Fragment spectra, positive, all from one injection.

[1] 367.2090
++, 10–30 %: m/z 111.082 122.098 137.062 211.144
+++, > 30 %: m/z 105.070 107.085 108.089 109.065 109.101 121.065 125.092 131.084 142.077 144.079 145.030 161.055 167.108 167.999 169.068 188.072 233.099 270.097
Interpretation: Best ion formula, uncertain: C18H32NaO6+. This scan alone may not settle the call. RT = 6.1 min.
Peaks:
  233.099 = C8H18NaO6+
  142.077 = C11H10+•
  131.084 = C10H11+
  121.065 = C8H9O+
  109.101 = C8H13+
  109.065 = C7H9O+
  107.085 = C8H11+
  105.070 = C8H9+

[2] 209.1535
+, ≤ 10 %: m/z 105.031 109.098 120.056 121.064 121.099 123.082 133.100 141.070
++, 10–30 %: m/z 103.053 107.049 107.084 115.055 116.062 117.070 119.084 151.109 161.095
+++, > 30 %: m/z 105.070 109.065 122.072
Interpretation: C13H21O2+; most likely C13H20O2 as [M+H]+. No structure assigned. RT = 6.2 min.
Peaks:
  161.095 = C11H13O+ (C2H8O lost)
  122.072 = C8H10O+•
  121.064 = C8H9O+ (C5H12O lost)
  109.065 = C7H9O+
  107.049 = C7H7O+
  105.070 = C8H9+
  103.053 = C8H7+

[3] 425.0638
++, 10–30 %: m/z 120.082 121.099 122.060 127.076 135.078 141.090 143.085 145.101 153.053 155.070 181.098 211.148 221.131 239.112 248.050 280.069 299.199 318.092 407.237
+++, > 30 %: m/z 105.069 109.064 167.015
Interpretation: Small ions: 155.070 C8H11O3+, 145.101 C11H13+, 143.085 C11H11+, 127.076 C7H11O2+, 122.060 C7H8NO+, 105.069 C8H9+. RT = 6.1 min

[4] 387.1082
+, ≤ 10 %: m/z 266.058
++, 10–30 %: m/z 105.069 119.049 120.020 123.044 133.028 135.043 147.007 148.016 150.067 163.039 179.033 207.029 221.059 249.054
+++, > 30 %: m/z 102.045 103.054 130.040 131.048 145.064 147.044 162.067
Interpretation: C20H19O8+; most likely C20H18O8 as [M+H]+. No structure assigned. Class: Coumarinolignans. RT = 6.1 min.
Peaks:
  249.054 = C16H9O3+
  221.059 = C15H9O2+
  207.029 = C10H7O5+
  179.033 = C9H7O4+
  163.039 = C9H7O3+
  162.067 = C10H10O2+•
  150.067 = C9H10O2+•
  147.044 = C9H7O2+
  145.064 = C10H9O+
  135.043 = C8H7O2+
  133.028 = C8H5O2+
  131.048 = C9H7O+
  130.040 = C9H6O+•
  123.044 = C7H7O2+
  120.020 = C7H4O2+•
  119.049 = C8H7O+
  105.069 = C8H9+
  103.054 = C8H7+
  102.045 = C8H6+•
Candidates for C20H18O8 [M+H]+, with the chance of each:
  Cleomiscosin B, COc1cc(C2Oc3c(c(OC)cc4ccc(=O)oc34)OC2CO)ccc1O 30%
  Cleomiscosin A, COc1cc(C2Oc3c(OC)cc4ccc(=O)oc4c3OC2CO)ccc1O 25%
  COc1cc(O)cc(C2Oc3c(c(OC)cc4ccc(=O)oc34)OC2CO)c1 3%
  something else 42%

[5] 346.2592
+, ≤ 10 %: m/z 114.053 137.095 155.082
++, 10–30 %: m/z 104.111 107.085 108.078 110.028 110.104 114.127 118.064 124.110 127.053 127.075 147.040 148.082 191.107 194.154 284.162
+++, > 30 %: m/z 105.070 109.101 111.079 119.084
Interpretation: Best ion formula, uncertain: C18H36NO5+. Some main peaks are unassigned, so the spectrum may be mixed. RT = 6.1 min

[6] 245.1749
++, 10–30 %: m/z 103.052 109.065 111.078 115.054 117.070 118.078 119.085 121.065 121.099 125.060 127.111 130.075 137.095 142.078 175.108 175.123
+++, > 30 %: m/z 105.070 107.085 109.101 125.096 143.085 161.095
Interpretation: Best ion formula, uncertain: C13H25O4+. RT = 6.0 min.
Peaks:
  161.095 = C11H13O+ (C2H12O3 lost)
  143.085 = C11H11+
  127.111 = C8H15O+
  125.096 = C8H13O+
  125.060 = C7H9O2+
  121.065 = C8H9O+
  119.085 = C9H11+
  118.078 = C9H10+•
  117.070 = C9H9+
  115.054 = C9H7+
  109.101 = C8H13+
  109.065 = C7H9O+
  107.085 = C8H11+
  105.070 = C8H9+

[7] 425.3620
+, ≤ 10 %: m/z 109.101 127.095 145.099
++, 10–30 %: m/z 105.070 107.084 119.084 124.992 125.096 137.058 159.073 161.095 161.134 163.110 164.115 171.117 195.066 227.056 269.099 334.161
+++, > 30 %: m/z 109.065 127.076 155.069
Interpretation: [M+H]+ of C26H48O4; best candidate, uncertain: DINCH, CC(C)CCCCCCOC(=O)C1CCCCC1C(=O)OCCCCCCC(C)C. RT = 6.3 min.
Peaks:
  163.110 = C11H15O+
  161.095 = C11H13O+
  155.069 = C8H11O3+
  137.058 = C8H9O2+
  125.096 = C8H13O+
  109.101 = C8H13+
  109.065 = C7H9O+
  107.084 = C8H11+
  105.070 = C8H9+
Candidates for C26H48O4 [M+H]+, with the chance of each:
  DINCH, CC(C)CCCCCCOC(=O)C1CCCCC1C(=O)OCCCCCCC(C)C 57%
  dinonyl cyclohexane-1,2-dicarboxylate, CCCCCCCCCOC(=O)C1CCCCC1C(=O)OCCCCCCCCC 9%
  2-octadecan-5-yloxycarbonylcyclohexane-1-carboxylic acid, CCCCCCCCCCCCCC(CCCC)OC(=O)C1CCCCC1C(=O)O 4%
  something else 30%

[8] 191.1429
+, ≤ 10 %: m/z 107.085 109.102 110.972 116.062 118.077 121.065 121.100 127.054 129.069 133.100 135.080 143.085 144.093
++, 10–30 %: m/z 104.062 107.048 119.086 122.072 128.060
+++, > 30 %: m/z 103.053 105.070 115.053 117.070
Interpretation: C13H19O+; most likely C13H18O as [M+H]+. No structure assigned. RT = 6.1 min.
Peaks:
  143.085 = C11H11+ (C2H8O lost)
  135.080 = C9H11O+ (C4H8 lost)
  129.069 = C10H9+ (C3H10O lost)
  122.072 = C8H10O+•
  121.065 = C8H9O+ (C5H10 lost)
  119.086 = C9H11+ (C4H8O lost)
  117.070 = C9H9+ (C4H10O lost)
  109.102 = C8H13+ (C5H6O lost)
  107.085 = C8H11+ (C5H8O lost)
  107.048 = C7H7O+ (C6H12 lost)
  105.070 = C8H9+ (C5H10O lost)
  104.062 = C8H8+•

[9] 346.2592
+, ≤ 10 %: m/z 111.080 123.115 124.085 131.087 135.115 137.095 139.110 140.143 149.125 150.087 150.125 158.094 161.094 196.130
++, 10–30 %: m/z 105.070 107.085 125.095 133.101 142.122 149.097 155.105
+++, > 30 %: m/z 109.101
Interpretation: C18H36NO5+; most likely C18H35NO5 as [M+H]+. No structure assigned. RT = 6.0 min.
Peaks:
  142.122 = C8H16NO+
  140.143 = C9H18N+
  111.080 = C7H11O+
  109.101 = C8H13+
  107.085 = C8H11+
  105.070 = C8H9+

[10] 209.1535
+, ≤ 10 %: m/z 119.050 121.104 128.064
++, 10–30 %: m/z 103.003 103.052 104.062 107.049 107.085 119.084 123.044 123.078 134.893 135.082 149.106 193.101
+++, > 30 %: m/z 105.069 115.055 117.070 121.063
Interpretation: C13H21O2+; most likely C13H20O2 as [M+H]+. No structure assigned. Some main peaks are unassigned, so the spectrum may be mixed. RT = 5.9 min

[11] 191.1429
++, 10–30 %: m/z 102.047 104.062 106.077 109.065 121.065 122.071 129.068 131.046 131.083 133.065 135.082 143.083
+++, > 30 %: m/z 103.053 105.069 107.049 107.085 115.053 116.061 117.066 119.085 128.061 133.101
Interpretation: C13H19O+; most likely C13H18O as [M+H]+. No structure assigned. RT = 6.2 min.
Peaks:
  133.065 = C9H9O+ (C4H10 lost)
  122.071 = C8H10O+•
  121.065 = C8H9O+ (C5H10 lost)
  119.085 = C9H11+ (C4H8O lost)
  116.061 = C9H8+•
  109.065 = C7H9O+ (C6H10 lost)
  107.085 = C8H11+ (C5H8O lost)
  107.049 = C7H7O+ (C6H12 lost)
  106.077 = C8H10+•
  105.069 = C8H9+ (C5H10O lost)
  104.062 = C8H8+•

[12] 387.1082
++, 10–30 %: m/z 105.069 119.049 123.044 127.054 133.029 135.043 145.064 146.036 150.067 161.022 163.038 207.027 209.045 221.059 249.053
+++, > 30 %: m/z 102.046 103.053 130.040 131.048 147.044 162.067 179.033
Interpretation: C20H19O8+; most likely C20H18O8 as [M+H]+. No structure assigned. Class: Coumarinolignans. RT = 6.1 min.
Peaks:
  249.053 = C16H9O3+
  221.059 = C15H9O2+
  209.045 = C10H9O5+
  179.033 = C9H7O4+
  163.038 = C9H7O3+
  162.067 = C10H10O2+•
  161.022 = C9H5O3+
  150.067 = C9H10O2+•
  147.044 = C9H7O2+
  146.036 = C9H6O2+•
  145.064 = C10H9O+
  135.043 = C8H7O2+
  133.029 = C8H5O2+
  131.048 = C9H7O+
  130.040 = C9H6O+•
  127.054 = C10H7+
  123.044 = C7H7O2+
  119.049 = C8H7O+
  105.069 = C8H9+
  103.053 = C8H7+
  102.046 = C8H6+•
Candidates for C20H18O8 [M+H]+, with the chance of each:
  Cleomiscosin B, COc1cc(C2Oc3c(c(OC)cc4ccc(=O)oc34)OC2CO)ccc1O 30%
  Cleomiscosin A, COc1cc(C2Oc3c(OC)cc4ccc(=O)oc4c3OC2CO)ccc1O 25%
  COc1cc(O)cc(C2Oc3c(c(OC)cc4ccc(=O)oc34)OC2CO)c1 3%
  something else 42%

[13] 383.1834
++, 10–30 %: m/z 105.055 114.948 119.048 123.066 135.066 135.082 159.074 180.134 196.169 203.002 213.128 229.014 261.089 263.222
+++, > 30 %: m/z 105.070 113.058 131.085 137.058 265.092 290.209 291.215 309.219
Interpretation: Small ions: 131.085 C10H11+, 105.070 C8H9+. RT = 5.9 min

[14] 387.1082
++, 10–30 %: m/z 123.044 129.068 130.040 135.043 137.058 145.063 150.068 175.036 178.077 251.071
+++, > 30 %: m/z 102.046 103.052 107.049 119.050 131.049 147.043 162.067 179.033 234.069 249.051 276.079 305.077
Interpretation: [M+H]+ of C20H18O8; probably Cleomiscosin A, COc1cc(C2Oc3c(OC)cc4ccc(=O)oc4c3OC2CO)ccc1O or a near isomer. RT = 6.2 min.
Peaks:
  251.071 = C16H11O3+
  179.033 = C9H7O4+
  178.077 = C14H10+•
  162.067 = C10H10O2+•
  147.043 = C9H7O2+
  137.058 = C8H9O2+
  135.043 = C8H7O2+
  131.049 = C9H7O+
  130.040 = C9H6O+•
  123.044 = C7H7O2+
  119.050 = C8H7O+
  107.049 = C7H7O+
  102.046 = C8H6+•
Candidates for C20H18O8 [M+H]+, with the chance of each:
  Cleomiscosin A, COc1cc(C2Oc3c(OC)cc4ccc(=O)oc4c3OC2CO)ccc1O 21%
  Cleomiscosin B, COc1cc(C2Oc3c(c(OC)cc4ccc(=O)oc34)OC2CO)ccc1O 12%
  COc1ccc(C2Oc3c(OC)cc4ccc(=O)oc4c3OC2CO)cc1O 7%
  something else 60%

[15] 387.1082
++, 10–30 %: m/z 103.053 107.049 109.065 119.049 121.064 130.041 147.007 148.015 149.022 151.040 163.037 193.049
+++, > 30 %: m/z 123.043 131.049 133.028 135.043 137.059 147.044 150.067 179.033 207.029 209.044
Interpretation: C20H19O8+; most likely C20H18O8 as [M+H]+. No structure assigned. Class: Coumarinolignans. This scan alone may not settle the call. RT = 5.9 min.
Peaks:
  209.044 = C10H9O5+
  207.029 = C10H7O5+
  193.049 = C10H9O4+
  179.033 = C9H7O4+
  150.067 = C9H10O2+•
  149.022 = C8H5O3+
  147.044 = C9H7O2+
  137.059 = C8H9O2+
  135.043 = C8H7O2+
  133.028 = C8H5O2+
  131.049 = C9H7O+
  130.041 = C9H6O+•
  123.043 = C7H7O2+
  121.064 = C8H9O+
  119.049 = C8H7O+
  109.065 = C7H9O+
  107.049 = C7H7O+
  103.053 = C8H7+
Candidates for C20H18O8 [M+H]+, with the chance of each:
  Cleomiscosin B, COc1cc(C2Oc3c(c(OC)cc4ccc(=O)oc34)OC2CO)ccc1O 30%
  Cleomiscosin A, COc1cc(C2Oc3c(OC)cc4ccc(=O)oc4c3OC2CO)ccc1O 22%
  COc1cc(O)cc(C2Oc3c(c(OC)cc4ccc(=O)oc34)OC2CO)c1 3%
  something else 45%

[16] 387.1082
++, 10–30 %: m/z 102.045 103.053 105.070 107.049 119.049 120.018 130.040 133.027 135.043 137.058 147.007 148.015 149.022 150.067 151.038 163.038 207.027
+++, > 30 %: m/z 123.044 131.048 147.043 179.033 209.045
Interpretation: C20H19O8+; most likely C20H18O8 as [M+H]+. No structure assigned. Class: Coumarinolignans. RT = 5.9 min.
Peaks:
  209.045 = C10H9O5+
  207.027 = C10H7O5+
  179.033 = C9H7O4+
  163.038 = C9H7O3+
  151.038 = C8H7O3+
  150.067 = C9H10O2+•
  149.022 = C8H5O3+
  147.043 = C9H7O2+
  137.058 = C8H9O2+
  135.043 = C8H7O2+
  131.048 = C9H7O+
  123.044 = C7H7O2+
  119.049 = C8H7O+
  107.049 = C7H7O+
  105.070 = C8H9+
  103.053 = C8H7+
  102.045 = C8H6+•
Candidates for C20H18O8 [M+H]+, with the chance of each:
  Cleomiscosin B, COc1cc(C2Oc3c(c(OC)cc4ccc(=O)oc34)OC2CO)ccc1O 30%
  Cleomiscosin A, COc1cc(C2Oc3c(OC)cc4ccc(=O)oc4c3OC2CO)ccc1O 25%
  COc1cc(O)cc(C2Oc3c(c(OC)cc4ccc(=O)oc34)OC2CO)c1 3%
  something else 42%

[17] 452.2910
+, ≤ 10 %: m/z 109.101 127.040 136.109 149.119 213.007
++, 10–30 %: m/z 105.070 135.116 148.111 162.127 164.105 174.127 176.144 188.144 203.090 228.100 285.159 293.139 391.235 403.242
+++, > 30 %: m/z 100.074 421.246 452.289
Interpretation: C27H38N3O3+; most likely C27H37N3O3 as [M+H]+. No structure assigned. This scan alone may not settle the call. RT = 6.1 min.
Peaks:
  452.289 = precursor
  421.246 = C26H33N2O3+ (CH5N lost)
  391.235 = C25H31N2O2+ (C2H7NO lost)
  293.139 = C19H19NO2+•
  285.159 = C17H21N2O2+
  188.144 = C13H18N+
  174.127 = C12H16N+
  162.127 = C11H16N+
  149.119 = C10H15N+•
  148.111 = C10H14N+
  135.116 = C10H15+
  109.101 = C8H13+
  105.070 = C8H9+

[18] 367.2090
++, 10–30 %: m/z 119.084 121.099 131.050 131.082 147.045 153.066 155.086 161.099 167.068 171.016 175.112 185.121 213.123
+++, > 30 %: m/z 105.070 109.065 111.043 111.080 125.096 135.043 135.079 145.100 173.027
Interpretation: Best ion formula, uncertain: C18H32NaO6+. This scan alone may not settle the call. RT = 6.1 min.
Peaks:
  175.112 = C12H15O+
  167.068 = C7H12NaO3+
  145.100 = C11H13+
  125.096 = C8H13O+
  111.080 = C7H11O+
  111.043 = C6H7O2+
  109.065 = C7H9O+
  105.070 = C8H9+

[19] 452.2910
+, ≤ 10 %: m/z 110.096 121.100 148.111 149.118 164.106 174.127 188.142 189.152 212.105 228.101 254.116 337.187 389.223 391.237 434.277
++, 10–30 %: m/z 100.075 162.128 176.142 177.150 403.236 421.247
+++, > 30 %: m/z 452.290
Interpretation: C27H38N3O3+; most likely C27H37N3O3 as [M+H]+. No structure assigned. RT = 6.0 min.
Peaks:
  452.290 = precursor
  434.277 = C27H36N3O2+ (H2O lost)
  421.247 = C26H33N2O3+ (CH5N lost)
  403.236 = C26H31N2O2+ (CH7NO lost)
  391.237 = C25H31N2O2+ (C2H7NO lost)
  389.223 = C25H29N2O2+ (C2H9NO lost)
  254.116 = C16H16NO2+
  228.101 = C14H14NO2+
  212.105 = C14H14NO+
  189.152 = C13H19N+•
  188.142 = C13H18N+
  177.150 = C12H19N+•
  176.142 = C12H18N+
  174.127 = C12H16N+
  164.106 = C10H14NO+
  162.128 = C11H16N+
  149.118 = C10H15N+•
  148.111 = C10H14N+
  110.096 = C7H12N+
  100.075 = C5H10NO+

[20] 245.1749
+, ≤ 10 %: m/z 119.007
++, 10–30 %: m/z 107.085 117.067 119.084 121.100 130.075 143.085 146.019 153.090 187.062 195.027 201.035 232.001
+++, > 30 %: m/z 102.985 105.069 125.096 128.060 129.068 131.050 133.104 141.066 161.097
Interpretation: Best ion formula, uncertain: C13H25O4+. Some main peaks are unassigned, so the spectrum may be mixed. RT = 6.0 min

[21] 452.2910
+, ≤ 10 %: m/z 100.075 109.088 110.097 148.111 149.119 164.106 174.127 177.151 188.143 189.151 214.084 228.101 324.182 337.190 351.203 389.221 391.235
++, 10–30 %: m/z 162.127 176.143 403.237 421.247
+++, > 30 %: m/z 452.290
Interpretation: C27H38N3O3+; most likely C27H37N3O3 as [M+H]+. No structure assigned. RT = 6.0 min.
Peaks:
  452.290 = precursor
  421.247 = C26H33N2O3+ (CH5N lost)
  403.237 = C26H31N2O2+ (CH7NO lost)
  391.235 = C25H31N2O2+ (C2H7NO lost)
  389.221 = C25H29N2O2+ (C2H9NO lost)
  337.190 = C21H25N2O2+
  324.182 = C20H24N2O2+•
  228.101 = C14H14NO2+
  189.151 = C13H19N+•
  188.143 = C13H18N+
  177.151 = C12H19N+•
  176.143 = C12H18N+
  174.127 = C12H16N+
  164.106 = C10H14NO+
  162.127 = C11H16N+
  149.119 = C10H15N+•
  148.111 = C10H14N+
  110.097 = C7H12N+
  100.075 = C5H10NO+

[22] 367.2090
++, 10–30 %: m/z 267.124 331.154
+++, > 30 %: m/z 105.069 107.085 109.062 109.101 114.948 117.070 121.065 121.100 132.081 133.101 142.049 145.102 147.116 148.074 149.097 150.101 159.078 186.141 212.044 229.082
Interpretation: Best ion formula, uncertain: C18H32NaO6+. RT = 6.0 min.
Peaks:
  159.078 = C9H12NaO+
  147.116 = C11H15+
  145.102 = C11H13+
  121.065 = C8H9O+
  117.070 = C9H9+
  109.101 = C8H13+
  109.062 = C5H10NaO+
  107.085 = C8H11+
  105.069 = C8H9+

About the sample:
Species: Oldenlandia diffusa
Acquired on: 6545 Q-TOF LC/MS
Preparation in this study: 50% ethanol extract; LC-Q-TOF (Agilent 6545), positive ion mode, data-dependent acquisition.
Material: herbal medicine (traditional Chinese medicine) extract
Extract: 50% ethanol
Data set: TCM BHSSC 50% EtOH extract Positive ion data
